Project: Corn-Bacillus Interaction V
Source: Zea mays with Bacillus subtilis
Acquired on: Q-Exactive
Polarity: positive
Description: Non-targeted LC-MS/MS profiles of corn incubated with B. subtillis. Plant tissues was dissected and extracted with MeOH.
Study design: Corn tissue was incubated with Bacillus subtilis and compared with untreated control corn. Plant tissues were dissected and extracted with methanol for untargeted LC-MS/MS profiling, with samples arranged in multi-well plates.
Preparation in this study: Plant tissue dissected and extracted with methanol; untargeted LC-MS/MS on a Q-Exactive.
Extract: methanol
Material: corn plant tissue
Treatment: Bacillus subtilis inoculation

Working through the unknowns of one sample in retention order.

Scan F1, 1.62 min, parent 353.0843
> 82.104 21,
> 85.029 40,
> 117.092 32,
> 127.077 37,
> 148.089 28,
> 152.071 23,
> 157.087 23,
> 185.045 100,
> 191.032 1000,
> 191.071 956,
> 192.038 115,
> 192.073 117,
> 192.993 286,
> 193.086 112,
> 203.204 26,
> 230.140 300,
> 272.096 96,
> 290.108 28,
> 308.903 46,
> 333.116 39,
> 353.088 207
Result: Ion formula probably C14H18NaO9+. Another ion of the same compound would help confirm this.
Peak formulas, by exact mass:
  353.088 = C14H18NaO9+ precursor
  193.086 = C11H13O3+ (loss of C3H5NaO6)
  191.071 = C11H11O3+ (loss of C3H7NaO6)
  191.032 = C8H8NaO4+ (loss of C6H10O5)
  185.045 = C8H9O5+ (loss of C6H9NaO4)
  85.029 = C4H5O2+

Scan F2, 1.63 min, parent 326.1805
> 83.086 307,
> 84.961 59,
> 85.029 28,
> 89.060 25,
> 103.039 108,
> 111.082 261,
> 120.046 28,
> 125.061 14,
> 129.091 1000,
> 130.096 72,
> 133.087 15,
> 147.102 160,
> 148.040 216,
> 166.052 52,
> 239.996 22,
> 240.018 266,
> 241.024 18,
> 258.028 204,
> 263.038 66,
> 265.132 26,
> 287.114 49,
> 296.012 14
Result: By mass alone: 147.102 C7H15O3+, 129.091 C7H13O2+, 103.039 C4H7O3+, 83.086 C6H11+. Ranked ion formulas (unconfirmed): C13H28NO8+ 0.29. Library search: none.

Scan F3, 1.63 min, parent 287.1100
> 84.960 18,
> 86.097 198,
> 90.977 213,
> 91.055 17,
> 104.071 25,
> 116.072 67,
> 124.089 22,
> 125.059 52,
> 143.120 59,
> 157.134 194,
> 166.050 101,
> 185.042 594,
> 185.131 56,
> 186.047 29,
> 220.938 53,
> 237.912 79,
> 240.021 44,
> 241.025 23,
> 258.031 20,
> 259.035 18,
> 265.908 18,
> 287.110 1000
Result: By mass alone: 86.097 C5H12N+. Often a marker: 86.097 (leucine or isoleucine immonium); isomers are possible. No confident formula. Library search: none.

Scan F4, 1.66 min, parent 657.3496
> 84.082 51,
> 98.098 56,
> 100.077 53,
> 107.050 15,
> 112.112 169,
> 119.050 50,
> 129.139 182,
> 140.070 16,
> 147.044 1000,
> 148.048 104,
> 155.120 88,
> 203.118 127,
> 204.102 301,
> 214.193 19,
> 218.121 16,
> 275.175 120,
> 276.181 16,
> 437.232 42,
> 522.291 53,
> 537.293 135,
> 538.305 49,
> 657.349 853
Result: Ion formula probably C34H49N4O9+.
Candidates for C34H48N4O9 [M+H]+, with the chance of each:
  O=C1CC(c2ccc(O)cc2)NCCCNCCCCN(C(=O)C=Cc2ccc(OC3OC(CO)C(O)C(O)C3O)cc2)CCCN1 (in silico): 0.11
  O=C1CC(c2ccc(OC3OC(CO)C(O)C(O)C3O)cc2)NCCCNCCCCN(C(=O)C=Cc2ccc(O)cc2)CCCN1 (in silico): 0.03
  not listed: 0.86
Peak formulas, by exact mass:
  657.349 = C34H49N4O9+ precursor
  537.293 = C26H41N4O8+ (loss of C8H8O)
  437.232 = C27H33O5+
  275.175 = C16H23N2O2+
  204.102 = C12H14NO2+
  203.118 = C12H15N2O+
  147.044 = C9H7O2+
  129.139 = C7H17N2+
  112.112 = C7H14N+
  100.077 = C5H10NO+
  84.082 = C5H10N+

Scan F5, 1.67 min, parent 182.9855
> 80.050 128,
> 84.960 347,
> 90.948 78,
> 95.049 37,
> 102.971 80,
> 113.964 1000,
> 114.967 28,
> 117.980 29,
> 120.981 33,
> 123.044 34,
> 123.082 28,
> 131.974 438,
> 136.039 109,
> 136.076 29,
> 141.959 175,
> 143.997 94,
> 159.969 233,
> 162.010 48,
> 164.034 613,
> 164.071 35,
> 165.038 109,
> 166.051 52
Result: Reads as inorganic or metal-containing ion.

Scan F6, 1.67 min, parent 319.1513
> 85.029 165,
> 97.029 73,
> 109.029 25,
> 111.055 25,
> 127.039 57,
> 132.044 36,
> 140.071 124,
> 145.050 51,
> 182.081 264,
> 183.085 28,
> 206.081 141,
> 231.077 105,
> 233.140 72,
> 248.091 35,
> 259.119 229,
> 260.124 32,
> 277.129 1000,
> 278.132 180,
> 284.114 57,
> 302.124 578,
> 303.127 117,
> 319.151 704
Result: Ion formula probably C14H19N6O3+.
Peak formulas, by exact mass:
  319.151 = C14H19N6O3+ precursor
  302.124 = C14H16N5O3+ (loss of NH3)
  284.114 = C14H14N5O2+ (loss of H2O + NH3)
  277.129 = C13H17N4O3+ (loss of CH2N2)
  259.119 = C13H15N4O2+ (loss of CH4N2O)
  233.140 = C12H17N4O+ (loss of C2H2N2O2)
  231.077 = C12H11N2O3+ (loss of C2H8N4)
  206.081 = C11H12NO3+ (loss of C3H7N5)
  182.081 = C9H12NO3+ (loss of C5H7N5)
  140.071 = C7H10NO2+ (loss of C7H9N5O)
  127.039 = C6H7O3+ (loss of C8H12N6)
  97.029 = C5H5O2+
  85.029 = C4H5O2+

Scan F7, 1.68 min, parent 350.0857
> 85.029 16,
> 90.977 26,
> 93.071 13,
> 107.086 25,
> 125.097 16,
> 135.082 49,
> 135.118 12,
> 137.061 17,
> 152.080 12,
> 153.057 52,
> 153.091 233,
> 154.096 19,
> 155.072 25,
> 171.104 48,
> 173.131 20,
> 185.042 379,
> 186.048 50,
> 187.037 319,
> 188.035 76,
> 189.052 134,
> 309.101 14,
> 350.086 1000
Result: Likely formula C14H17NO8 ([M+Na]+, ion C14H17NNaO8+). This scan alone may not settle the call.
Peak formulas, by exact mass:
  350.086 = C14H17NNaO8+ precursor
  189.052 = C9H10NaO3+ (loss of C5H7NO5)
  188.035 = C10H6NO3+ (loss of C4H11NaO5)
  187.037 = C9H8NaO3+ (loss of C5H9NO5)
  185.042 = C6H10NaO5+ (loss of C8H7NO3)
  171.104 = C12H13N+•
  153.091 = C9H13O2+ (loss of C5H4NNaO6)
  153.057 = C11H7N+•
  125.097 = C8H13O+
  107.086 = C8H11+
  85.029 = C4H5O2+

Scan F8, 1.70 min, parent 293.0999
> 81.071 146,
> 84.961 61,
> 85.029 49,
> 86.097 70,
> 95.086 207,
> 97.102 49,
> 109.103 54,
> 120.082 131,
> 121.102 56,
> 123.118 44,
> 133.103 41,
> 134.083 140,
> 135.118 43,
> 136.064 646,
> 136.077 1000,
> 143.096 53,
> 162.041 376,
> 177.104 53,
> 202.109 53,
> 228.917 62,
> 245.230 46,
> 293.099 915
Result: By mass alone: 121.102 C9H13+, 120.082 C8H10N+, 95.086 C7H11+, 86.097 C5H12N+, 81.071 C6H9+. No confident formula. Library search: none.

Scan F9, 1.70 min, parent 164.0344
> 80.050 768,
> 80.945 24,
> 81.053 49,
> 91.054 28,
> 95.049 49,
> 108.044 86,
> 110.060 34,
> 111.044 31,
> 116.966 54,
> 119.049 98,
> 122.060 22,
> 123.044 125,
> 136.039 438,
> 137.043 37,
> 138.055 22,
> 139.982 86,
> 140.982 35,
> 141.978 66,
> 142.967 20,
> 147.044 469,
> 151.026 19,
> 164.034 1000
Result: Ion formula probably C8H6NO3+.
Peak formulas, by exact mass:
  164.034 = C8H6NO3+ precursor
  136.039 = C7H6NO2+ (loss of CO)
  108.044 = C6H6NO+ (loss of C2O2)
  80.050 = C5H6N+ (loss of C3O3)

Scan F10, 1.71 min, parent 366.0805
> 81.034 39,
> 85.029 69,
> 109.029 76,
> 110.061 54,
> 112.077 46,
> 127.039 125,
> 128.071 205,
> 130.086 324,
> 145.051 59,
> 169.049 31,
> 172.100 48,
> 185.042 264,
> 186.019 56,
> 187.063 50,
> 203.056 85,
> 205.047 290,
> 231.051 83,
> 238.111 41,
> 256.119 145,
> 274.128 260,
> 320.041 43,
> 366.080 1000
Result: Likely formula C14H17NO9 ([M+Na]+, ion C14H17NNaO9+). This scan alone may not settle the call.
Peak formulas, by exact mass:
  366.080 = C14H17NNaO9+ precursor
  231.051 = C10H10NNaO4+•
  205.047 = C9H10NaO4+ (loss of C5H7NO5)
  203.056 = C8H11O6+ (loss of C6H6NNaO3)
  187.063 = C11H9NO2+•
  185.042 = C6H10NaO5+ (loss of C8H7NO4)
  169.049 = C8H9O4+ (loss of C6H8NNaO5)
  145.051 = C9H7NO+•
  130.086 = C6H12NO2+
  128.071 = C6H10NO2+
  127.039 = C6H7O3+
  109.029 = C6H5O2+
  85.029 = C4H5O2+
  81.034 = C5H5O+

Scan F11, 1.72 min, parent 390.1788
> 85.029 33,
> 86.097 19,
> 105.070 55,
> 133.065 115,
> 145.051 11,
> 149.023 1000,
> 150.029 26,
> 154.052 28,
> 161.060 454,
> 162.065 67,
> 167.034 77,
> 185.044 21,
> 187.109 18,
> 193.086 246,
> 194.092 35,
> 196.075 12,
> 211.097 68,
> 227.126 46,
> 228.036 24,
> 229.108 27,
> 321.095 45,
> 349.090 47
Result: [M+NH4]+ of C17H24O9; a weak lead is Syringin, COc1cc(C=CCO)cc(OC)c1OC1OC(CO)C(O)C(O)C1O or something close to it.
Candidates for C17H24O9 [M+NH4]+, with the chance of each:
  Syringin, COc1cc(C=CCO)cc(OC)c1OC1OC(CO)C(O)C(O)C1O: 0.55
  COc1ccc(C=CCO)c(OC)c1OC1OC(CO)C(O)C(O)C1O: 0.04
  C=CC(O)c1cc(OC)c(OC2OC(CO)C(O)C(O)C2O)c(OC)c1: 0.03
  not listed: 0.38
Peak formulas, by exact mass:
  211.097 = C11H15O4+ (loss of C6H13NO5)
  193.086 = C11H13O3+ (loss of C6H15NO6)
  167.034 = C8H7O4+
  161.060 = C10H9O2+
  149.023 = C8H5O3+
  133.065 = C9H9O+
  105.070 = C8H9+

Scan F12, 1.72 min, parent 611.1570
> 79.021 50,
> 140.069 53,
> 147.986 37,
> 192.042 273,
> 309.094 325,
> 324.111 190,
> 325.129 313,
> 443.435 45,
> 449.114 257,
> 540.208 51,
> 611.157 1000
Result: Ion formula probably C25H32NaO16+. This scan alone may not settle the call.
Peak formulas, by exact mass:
  611.157 = C25H32NaO16+ precursor
  449.114 = C14H25O16+ (loss of C11H7Na)
  325.129 = C16H21O7+
  309.094 = C13H18NaO7+
  192.042 = C10H8O4+•

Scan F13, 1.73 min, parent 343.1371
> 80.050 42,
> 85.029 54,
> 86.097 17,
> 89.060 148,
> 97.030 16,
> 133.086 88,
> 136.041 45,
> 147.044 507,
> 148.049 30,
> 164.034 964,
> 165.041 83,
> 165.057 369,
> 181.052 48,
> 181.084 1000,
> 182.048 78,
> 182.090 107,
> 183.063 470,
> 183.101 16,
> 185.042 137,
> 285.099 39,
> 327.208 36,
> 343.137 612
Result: Precursor loses C6H10O5 to 181.084. By mass alone: 133.086 C6H13O3+, 89.060 C4H9O2+. No confident formula. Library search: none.

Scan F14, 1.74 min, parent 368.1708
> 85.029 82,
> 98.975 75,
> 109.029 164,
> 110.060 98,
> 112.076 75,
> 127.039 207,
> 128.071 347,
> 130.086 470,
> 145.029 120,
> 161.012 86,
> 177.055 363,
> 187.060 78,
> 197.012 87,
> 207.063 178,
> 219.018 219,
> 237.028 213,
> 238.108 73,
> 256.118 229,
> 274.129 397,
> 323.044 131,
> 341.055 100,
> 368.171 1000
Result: Ion formula probably C18H26NO7+. This scan alone may not settle the call.
Peak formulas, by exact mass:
  368.171 = C18H26NO7+ precursor
  274.129 = C12H20NO6+ (loss of C6H6O)
  256.118 = C12H18NO5+ (loss of C6H8O2)
  238.108 = C12H16NO4+ (loss of C6H10O3)
  187.060 = C8H11O5+ (loss of C10H15NO2)
  177.055 = C10H9O3+ (loss of C8H17NO4)
  145.029 = C9H5O2+
  130.086 = C6H12NO2+
  128.071 = C6H10NO2+
  127.039 = C6H7O3+
  112.076 = C6H10NO+
  110.060 = C6H8NO+
  109.029 = C6H5O2+
  85.029 = C4H5O2+

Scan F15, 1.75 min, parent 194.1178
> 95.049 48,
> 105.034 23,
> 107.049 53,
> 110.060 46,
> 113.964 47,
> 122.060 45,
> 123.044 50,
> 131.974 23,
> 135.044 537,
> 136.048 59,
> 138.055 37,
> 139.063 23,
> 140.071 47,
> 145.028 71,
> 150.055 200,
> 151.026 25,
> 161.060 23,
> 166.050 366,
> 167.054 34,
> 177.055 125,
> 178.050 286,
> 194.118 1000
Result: Likely formula C11H15NO2 ([M+H]+, ion C11H16NO2+).

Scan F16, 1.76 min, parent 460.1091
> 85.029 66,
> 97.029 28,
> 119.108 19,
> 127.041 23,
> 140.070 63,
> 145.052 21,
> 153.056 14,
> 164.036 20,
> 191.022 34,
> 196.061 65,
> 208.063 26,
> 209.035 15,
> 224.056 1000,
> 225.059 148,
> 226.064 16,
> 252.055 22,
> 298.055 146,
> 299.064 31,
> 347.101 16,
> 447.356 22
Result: Precursor loses C6H10O5 to 298.055. By mass alone: 85.029 C4H5O2+. No confident formula. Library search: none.

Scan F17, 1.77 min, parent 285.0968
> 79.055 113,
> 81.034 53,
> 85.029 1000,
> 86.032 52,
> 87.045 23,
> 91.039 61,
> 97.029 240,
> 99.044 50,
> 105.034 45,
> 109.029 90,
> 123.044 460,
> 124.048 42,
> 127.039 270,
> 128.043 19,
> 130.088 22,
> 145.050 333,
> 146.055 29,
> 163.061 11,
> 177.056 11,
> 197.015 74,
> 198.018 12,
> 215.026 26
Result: [M+H]+ of C13H16O7; a weak lead is Benzoyl-beta-D-glucoside, O=C(OC1OC(CO)C(O)C(O)C1O)c1ccccc1 or something close to it. Likely class: Organooxygen compounds.
Candidates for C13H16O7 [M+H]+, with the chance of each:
  Benzoyl-beta-D-glucoside, O=C(OC1OC(CO)C(O)C(O)C1O)c1ccccc1: 0.63
  not listed: 0.37
Peak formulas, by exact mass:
  145.050 = C6H9O4+ (loss of C7H8O3)
  127.039 = C6H7O3+ (loss of C7H10O4)
  123.044 = C7H7O2+ (loss of C6H10O5)
  109.029 = C6H5O2+ (loss of C7H12O5)
  105.034 = C7H5O+ (loss of C6H12O6)
  99.044 = C5H7O2+ (loss of C8H10O5)
  97.029 = C5H5O2+ (loss of C8H12O5)
  91.039 = C3H7O3+ (loss of C10H10O4)
  85.029 = C4H5O2+
  81.034 = C5H5O+
  79.055 = C6H7+

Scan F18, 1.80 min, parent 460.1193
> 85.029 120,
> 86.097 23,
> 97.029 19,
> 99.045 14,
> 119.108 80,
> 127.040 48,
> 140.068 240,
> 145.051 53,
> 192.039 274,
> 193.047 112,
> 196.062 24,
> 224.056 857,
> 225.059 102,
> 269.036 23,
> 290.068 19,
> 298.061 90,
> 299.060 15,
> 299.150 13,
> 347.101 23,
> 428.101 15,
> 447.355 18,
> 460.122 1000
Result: Ion formula probably C20H23NNaO10+. Another ion of the same compound would help confirm this.
Peak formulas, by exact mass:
  460.122 = C20H23NNaO10+ precursor
  224.056 = C10H10NO5+
  193.047 = C8H10NaO4+
  192.039 = C8H9NaO4+•
  140.068 = C5H11NNaO2+
  85.029 = C4H5O2+

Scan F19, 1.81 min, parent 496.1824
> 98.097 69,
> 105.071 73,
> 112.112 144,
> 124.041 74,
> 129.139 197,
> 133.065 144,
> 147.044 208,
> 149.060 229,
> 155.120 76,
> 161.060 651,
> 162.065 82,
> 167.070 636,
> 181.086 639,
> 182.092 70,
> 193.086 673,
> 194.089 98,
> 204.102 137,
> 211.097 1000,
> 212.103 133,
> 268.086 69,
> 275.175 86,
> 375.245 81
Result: Ion formula probably C23H30NO11+.
Peak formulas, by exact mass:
  211.097 = C11H15O4+
  204.102 = C12H14NO2+
  193.086 = C11H13O3+
  181.086 = C10H13O3+
  167.070 = C9H11O3+
  161.060 = C10H9O2+
  149.060 = C9H9O2+
  147.044 = C9H7O2+
  133.065 = C9H9O+
  112.112 = C7H14N+
  98.097 = C6H12N+

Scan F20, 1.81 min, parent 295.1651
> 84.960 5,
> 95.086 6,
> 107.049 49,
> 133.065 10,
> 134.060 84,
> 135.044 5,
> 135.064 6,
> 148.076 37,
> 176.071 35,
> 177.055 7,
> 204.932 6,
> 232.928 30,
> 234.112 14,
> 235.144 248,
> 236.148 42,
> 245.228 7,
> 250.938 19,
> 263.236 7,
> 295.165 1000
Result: [M+H]+ of C15H22N2O4; a weak lead is H-Tyr-Leu-OH, CC(C)CC(NC(=O)C(N)Cc1ccc(O)cc1)C(=O)O or something close to it. Likely class: Carboxylic acids and derivatives. This scan alone may not settle the call.
Candidates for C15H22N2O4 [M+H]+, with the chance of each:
  H-Tyr-Leu-OH, CC(C)CC(NC(=O)C(N)Cc1ccc(O)cc1)C(=O)O: 0.05
  H-Tyr-Ile-OH, CCC(C)C(NC(=O)C(N)Cc1ccc(O)cc1)C(=O)O: 0.05
  CCCCC(NC(=O)C(N)Cc1ccc(O)cc1)C(=O)O: 0.03
  not listed: 0.87
Peak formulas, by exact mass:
  295.165 = C15H23N2O4+ precursor
  235.144 = C13H19N2O2+ (loss of C2H4O2)
  234.112 = C13H16NO3+ (loss of C2H7NO)
  176.071 = C10H10NO2+ (loss of C5H13NO2)
  148.076 = C9H10NO+ (loss of C6H13NO3)
  134.060 = C8H8NO+ (loss of C7H15NO3)
  107.049 = C7H7O+ (loss of C8H16N2O3)

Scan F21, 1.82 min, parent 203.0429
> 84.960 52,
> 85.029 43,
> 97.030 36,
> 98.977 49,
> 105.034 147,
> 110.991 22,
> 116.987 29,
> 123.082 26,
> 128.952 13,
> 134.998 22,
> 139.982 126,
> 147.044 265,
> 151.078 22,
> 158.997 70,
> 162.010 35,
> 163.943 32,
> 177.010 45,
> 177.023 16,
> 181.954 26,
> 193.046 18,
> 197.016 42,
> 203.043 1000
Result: The ion is C8H8N2NaO3+. Another ion of the same compound would help confirm this.

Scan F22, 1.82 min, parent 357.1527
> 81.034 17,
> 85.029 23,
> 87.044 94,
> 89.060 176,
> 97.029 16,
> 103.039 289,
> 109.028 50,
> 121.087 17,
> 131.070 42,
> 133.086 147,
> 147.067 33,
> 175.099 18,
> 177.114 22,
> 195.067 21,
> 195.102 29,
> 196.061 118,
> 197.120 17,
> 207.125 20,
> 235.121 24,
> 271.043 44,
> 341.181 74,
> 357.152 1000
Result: By mass alone: 133.086 C6H13O3+, 131.070 C6H11O3+, 109.028 C6H5O2+, 103.039 C4H7O3+, 97.029 C5H5O2+, 89.060 C4H9O2+, 87.044 C4H7O2+, 85.029 C4H5O2+, 81.034 C5H5O+. Often a marker: 133.086 (polyethylene glycol unit), 89.060 (polyethylene glycol unit); isomers are possible. No confident formula. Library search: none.
